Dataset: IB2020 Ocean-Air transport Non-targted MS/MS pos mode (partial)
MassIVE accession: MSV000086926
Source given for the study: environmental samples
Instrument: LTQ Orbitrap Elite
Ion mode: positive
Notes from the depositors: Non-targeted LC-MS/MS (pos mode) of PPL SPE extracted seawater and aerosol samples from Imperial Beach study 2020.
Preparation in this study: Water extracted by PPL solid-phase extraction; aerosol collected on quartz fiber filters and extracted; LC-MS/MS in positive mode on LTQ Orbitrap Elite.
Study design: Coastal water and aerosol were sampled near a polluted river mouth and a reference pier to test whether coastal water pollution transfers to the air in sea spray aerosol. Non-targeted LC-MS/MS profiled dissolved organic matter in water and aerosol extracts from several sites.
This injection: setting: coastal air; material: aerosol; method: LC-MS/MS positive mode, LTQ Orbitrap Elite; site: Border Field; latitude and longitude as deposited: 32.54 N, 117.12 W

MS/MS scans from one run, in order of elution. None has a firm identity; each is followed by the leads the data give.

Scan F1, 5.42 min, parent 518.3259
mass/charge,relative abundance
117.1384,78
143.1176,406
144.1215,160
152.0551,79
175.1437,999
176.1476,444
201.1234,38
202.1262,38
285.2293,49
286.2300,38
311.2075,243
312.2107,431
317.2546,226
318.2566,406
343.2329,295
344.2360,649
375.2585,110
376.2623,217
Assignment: Small ions: 143.1176 C7H15N2O+, 117.1384 C6H17N2+.

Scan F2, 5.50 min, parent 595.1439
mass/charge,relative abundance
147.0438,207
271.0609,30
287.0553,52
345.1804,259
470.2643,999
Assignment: Best ion formula, uncertain: C30H27O13+. Some main peaks are unassigned, so the spectrum may be mixed.

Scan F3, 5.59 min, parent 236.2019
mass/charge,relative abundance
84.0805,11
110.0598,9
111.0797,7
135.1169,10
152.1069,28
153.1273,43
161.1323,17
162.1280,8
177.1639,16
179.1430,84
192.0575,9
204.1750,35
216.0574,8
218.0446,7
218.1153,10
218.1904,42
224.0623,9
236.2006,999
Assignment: Mass differences fit H2O to 218.1904, CH4O to 204.1750. Small ions: 161.1323 C12H17+, 153.1273 C10H17O+, 152.1069 C9H14NO+, 135.1169 C10H15+, 84.0805 C5H10N+.

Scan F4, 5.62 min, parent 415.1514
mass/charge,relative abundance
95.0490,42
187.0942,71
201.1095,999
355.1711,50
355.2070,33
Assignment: Ranked ion formulas (unconfirmed): C24H24NaO5+, score 0.20.

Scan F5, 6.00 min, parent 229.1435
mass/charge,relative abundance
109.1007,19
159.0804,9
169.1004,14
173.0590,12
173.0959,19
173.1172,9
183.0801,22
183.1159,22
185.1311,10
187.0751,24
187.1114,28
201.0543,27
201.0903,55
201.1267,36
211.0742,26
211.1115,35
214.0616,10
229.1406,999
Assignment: Small ions: 173.1172 C9H17O3+, 169.1004 C13H13+, 109.1007 C8H13+.

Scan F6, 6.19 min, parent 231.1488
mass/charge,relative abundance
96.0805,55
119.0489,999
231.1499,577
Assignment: Ion C14H19N2O+, likely [M+H]+ of C14H18N2O; structure open.

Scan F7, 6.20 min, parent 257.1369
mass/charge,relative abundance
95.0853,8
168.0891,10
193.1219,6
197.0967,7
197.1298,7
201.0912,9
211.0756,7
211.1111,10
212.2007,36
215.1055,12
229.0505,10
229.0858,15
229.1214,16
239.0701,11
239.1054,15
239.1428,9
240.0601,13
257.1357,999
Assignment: Mass differences fit CH2O2 + H2O to 193.1219, C6H10O5 to 95.0853. Small ions: 95.0853 C7H11+.

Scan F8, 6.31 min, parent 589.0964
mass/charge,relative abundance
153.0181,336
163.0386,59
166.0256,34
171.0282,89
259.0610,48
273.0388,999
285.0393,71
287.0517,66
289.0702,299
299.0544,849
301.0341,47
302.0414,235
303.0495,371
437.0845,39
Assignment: Ion C30H21O13+, likely [M+H]+ of C30H20O13; structure open.

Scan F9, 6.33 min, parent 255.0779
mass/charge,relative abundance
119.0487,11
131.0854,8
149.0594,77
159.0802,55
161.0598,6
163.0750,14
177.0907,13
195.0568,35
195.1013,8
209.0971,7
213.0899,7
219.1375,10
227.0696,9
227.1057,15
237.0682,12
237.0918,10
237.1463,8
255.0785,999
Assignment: Likely calcium adduct ion: CaC10H17NO4+.

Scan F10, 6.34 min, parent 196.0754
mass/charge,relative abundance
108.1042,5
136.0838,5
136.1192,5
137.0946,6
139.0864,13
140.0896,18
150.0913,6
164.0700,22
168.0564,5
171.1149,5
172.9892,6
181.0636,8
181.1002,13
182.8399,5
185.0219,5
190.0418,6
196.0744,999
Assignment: No confident match or formula.

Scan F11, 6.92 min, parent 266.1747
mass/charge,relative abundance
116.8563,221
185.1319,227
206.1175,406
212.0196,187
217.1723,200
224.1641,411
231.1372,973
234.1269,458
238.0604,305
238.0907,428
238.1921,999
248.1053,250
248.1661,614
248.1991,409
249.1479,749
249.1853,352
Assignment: Mass differences fit NH3 to 249.1479, H2O + NH3 to 231.1372, C2H2O to 224.1641. Composition C15H24NO3+; not identified further.

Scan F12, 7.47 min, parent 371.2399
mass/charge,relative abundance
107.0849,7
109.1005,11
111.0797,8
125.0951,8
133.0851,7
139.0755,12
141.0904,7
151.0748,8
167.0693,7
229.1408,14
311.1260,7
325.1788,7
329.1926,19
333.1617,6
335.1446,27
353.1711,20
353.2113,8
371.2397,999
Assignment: Mass differences fit C3H6 to 329.1926. Best ion formula, uncertain: C18H36NaO6+. Another ion of the same compound would help confirm this.

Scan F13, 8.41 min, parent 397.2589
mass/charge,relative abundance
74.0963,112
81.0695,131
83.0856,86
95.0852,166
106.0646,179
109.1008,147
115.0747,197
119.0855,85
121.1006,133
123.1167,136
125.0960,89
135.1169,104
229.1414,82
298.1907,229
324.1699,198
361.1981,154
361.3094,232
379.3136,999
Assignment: Ion C23H33N4O2+, likely [M+H]+ of C23H32N4O2; structure open. A better scan would help confirm this.
Candidates for C23H32N4O2 [M+H]+, with the chance of each: 33% CCCCNC(=O)Nc1ccc(Cc2ccc(NC(=O)NCCCC)cc2)cc1; 13% CC(C)CNC(=O)Nc1ccc(Cc2ccc(NC(=O)NCC(C)C)cc2)cc1; 54% other

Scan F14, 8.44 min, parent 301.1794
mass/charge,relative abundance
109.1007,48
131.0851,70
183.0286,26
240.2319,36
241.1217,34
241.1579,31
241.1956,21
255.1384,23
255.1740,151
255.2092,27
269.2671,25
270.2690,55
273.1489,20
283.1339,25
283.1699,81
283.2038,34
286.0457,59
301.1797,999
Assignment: Mass differences fit H2O to 283.1699, CH2O2 to 255.1740, C2H6O to 255.1384, C2H4O2 to 241.1579. Composition C19H25O3+; not identified further.

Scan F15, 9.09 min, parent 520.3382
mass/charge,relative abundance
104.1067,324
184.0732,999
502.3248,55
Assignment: Ion C26H51NO7P+, likely [M+H]+ of C26H50NO7P; structure open.

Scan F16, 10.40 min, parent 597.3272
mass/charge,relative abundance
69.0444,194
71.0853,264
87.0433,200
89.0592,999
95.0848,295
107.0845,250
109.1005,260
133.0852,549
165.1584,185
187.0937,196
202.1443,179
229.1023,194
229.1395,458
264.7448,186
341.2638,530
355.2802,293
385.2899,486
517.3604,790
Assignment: Mass differences fit HPO3 to 517.3604. Small ions: 133.0852 C6H13O3+, 109.1005 C8H13+, 89.0592 C4H9O2+, 71.0853 C5H11+, 69.0444 C3H5N2+.

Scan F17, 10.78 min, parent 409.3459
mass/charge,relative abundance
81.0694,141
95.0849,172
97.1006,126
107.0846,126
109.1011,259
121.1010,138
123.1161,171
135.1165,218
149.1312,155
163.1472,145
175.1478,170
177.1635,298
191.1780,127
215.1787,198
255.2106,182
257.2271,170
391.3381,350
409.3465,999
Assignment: Composition C29H45O+; not identified further.

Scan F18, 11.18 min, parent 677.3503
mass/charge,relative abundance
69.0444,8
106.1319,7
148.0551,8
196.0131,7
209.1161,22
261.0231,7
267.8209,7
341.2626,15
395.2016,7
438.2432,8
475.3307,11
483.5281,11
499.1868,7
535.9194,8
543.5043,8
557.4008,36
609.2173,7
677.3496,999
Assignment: Small ions: 69.0444 C3H5N2+.

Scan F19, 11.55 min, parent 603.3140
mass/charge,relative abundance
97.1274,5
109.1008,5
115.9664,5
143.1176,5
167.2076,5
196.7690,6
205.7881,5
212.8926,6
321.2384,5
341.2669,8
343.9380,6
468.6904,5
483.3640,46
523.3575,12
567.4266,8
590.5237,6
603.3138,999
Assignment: Mass differences fit SO3 to 523.3575. Small ions: 143.1176 C7H15N2O+, 109.1008 C8H13+.

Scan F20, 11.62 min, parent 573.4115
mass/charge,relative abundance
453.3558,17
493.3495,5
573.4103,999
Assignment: Best ion formula, uncertain: C30H62KO7+. Another ion of the same compound would help confirm this.

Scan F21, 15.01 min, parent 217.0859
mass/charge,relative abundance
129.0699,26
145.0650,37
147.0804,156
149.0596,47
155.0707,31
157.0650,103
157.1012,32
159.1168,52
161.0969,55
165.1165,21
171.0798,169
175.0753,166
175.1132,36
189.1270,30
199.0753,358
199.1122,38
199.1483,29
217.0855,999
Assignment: Mass differences fit H2O to 199.0753, C2H2O to 175.0753, CH2O2 to 171.0798, C2H4O2 to 157.0650. Ion C13H13O3+, likely [M+H]+ of C13H12O3; structure open.
